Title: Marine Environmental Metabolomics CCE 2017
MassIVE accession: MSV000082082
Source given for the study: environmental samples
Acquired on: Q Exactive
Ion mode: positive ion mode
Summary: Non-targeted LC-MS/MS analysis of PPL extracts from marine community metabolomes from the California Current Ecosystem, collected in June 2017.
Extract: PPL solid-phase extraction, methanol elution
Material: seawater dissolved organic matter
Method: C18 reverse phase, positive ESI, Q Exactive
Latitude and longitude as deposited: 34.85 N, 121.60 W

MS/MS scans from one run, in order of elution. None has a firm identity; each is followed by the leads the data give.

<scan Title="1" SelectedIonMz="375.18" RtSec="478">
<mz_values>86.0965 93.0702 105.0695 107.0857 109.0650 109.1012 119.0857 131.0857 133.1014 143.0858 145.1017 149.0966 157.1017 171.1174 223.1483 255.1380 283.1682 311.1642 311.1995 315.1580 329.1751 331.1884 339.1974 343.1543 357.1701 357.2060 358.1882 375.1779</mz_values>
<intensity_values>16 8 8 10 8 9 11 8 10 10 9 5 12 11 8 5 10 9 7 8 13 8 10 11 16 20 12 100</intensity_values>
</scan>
Small ions: 171.1174 C13H15+, 149.0966 C10H13O+, 143.0858 C11H11+, 131.0857 C10H11+, 119.0857 C9H11+, 109.1012 C8H13+, 109.0650 C7H9O+, 107.0857 C8H11+, 105.0695 C8H9+, 93.0702 C7H9+, 86.0965 C5H12N+.

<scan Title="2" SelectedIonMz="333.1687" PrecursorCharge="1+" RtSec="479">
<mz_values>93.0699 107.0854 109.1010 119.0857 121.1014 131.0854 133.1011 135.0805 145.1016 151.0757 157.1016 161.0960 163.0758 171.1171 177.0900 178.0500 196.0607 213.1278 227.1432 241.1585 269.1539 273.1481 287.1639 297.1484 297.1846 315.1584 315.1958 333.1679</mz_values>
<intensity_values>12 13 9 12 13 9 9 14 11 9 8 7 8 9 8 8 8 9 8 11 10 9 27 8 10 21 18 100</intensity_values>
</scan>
Small ions: 171.1171 C13H15+, 151.0757 C9H11O2+, 135.0805 C9H11O+, 131.0854 C10H11+, 121.1014 C9H13+, 119.0857 C9H11+, 109.1010 C8H13+, 107.0854 C8H11+, 93.0699 C7H9+.

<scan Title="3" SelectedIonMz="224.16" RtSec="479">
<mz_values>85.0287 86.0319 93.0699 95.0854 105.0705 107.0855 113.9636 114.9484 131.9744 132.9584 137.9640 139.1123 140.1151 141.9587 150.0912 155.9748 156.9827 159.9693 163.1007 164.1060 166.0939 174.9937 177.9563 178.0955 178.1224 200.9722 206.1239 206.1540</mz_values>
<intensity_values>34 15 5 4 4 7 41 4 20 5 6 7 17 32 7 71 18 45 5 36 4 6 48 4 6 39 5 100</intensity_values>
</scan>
No confident match or formula.
